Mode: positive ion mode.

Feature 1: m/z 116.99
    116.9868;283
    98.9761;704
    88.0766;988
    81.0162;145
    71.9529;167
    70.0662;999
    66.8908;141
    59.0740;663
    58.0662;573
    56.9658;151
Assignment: No annotation. Retention time: 2262 s.

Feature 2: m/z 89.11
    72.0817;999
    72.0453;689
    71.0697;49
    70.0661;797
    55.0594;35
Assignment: Low-mass fragments fit 72.0817 C4H10N+. Retention time: 2265 s.

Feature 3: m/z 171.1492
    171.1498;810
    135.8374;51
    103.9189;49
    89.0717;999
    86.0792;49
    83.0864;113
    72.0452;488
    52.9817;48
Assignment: Low-mass fragments fit 89.0717 C3H9N2O+, 83.0864 C6H11+, 72.0452 C3H6NO+. Retention time: 2265 s.

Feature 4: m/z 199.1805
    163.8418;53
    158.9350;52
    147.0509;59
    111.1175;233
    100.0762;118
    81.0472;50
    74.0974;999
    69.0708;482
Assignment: Low-mass fragments fit 111.1175 C8H15+, 74.0974 C4H12N+, 69.0708 C5H9+. Retention time: 2268 s.

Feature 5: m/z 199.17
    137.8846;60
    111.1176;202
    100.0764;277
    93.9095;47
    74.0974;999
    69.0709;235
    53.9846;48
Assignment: Low-mass fragments fit 111.1176 C8H15+, 69.0709 C5H9+. Retention time: 2273 s.

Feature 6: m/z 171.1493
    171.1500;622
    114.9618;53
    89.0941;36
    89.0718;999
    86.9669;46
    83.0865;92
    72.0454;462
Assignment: Low-mass fragments fit 89.0718 C3H9N2O+, 83.0865 C6H11+, 72.0454 C3H6NO+. Retention time: 2276 s.

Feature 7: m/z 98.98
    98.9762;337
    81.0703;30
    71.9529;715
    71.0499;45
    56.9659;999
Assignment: Reads as inorganic or metal-containing ion. Retention time: 2278 s.

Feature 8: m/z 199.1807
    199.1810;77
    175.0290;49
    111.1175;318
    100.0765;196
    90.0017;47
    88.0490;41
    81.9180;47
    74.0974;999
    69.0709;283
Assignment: Low-mass fragments fit 111.1175 C8H15+, 74.0974 C4H12N+, 69.0709 C5H9+. Retention time: 2279 s.

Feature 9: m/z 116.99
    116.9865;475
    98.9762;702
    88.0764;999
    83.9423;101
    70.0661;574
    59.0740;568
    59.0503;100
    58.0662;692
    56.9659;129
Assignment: Unknown. Retention time: 2283 s.

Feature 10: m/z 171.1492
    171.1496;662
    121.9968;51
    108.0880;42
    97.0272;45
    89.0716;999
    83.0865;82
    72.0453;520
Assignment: Low-mass fragments fit 89.0716 C3H9N2O+, 83.0865 C6H11+, 72.0453 C3H6NO+. Retention time: 2286 s.

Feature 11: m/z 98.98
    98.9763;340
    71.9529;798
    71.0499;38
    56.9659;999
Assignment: Reads as inorganic or metal-containing ion. Retention time: 2289 s.

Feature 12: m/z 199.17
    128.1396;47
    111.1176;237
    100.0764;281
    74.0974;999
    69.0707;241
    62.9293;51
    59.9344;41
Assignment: Low-mass fragments fit 111.1176 C8H15+, 69.0707 C5H9+. Retention time: 2294 s.

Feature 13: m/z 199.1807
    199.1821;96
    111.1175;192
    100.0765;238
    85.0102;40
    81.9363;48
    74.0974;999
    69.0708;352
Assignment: Low-mass fragments fit 111.1175 C8H15+, 74.0974 C4H12N+, 69.0708 C5H9+. Retention time: 2300 s.

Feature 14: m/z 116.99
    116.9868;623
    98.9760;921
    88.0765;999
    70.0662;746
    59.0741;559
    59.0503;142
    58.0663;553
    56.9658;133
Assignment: Unknown. Retention time: 2305 s.

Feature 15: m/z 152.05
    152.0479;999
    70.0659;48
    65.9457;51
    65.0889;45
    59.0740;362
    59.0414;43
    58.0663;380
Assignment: Low-mass fragments fit 70.0659 C4H8N+, 58.0663 C3H8N+. Retention time: 2308 s.

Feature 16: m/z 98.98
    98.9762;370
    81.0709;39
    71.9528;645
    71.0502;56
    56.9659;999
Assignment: Reads as inorganic or metal-containing ion. Retention time: 2310 s.

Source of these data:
Sample origin: Nocardioides_sp
Acquired on: Q Exactive
Preparation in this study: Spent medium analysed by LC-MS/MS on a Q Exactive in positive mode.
Run details: method: Q Exactive, positive mode, LC-MS/MS; strain: URHA0020; material: spent medium; treatment: bacterial isolate incubation in plant exudates
Data set: Avena isolates exudates uptake
Keywords: Avena, isolates, exudates, uptake
Repository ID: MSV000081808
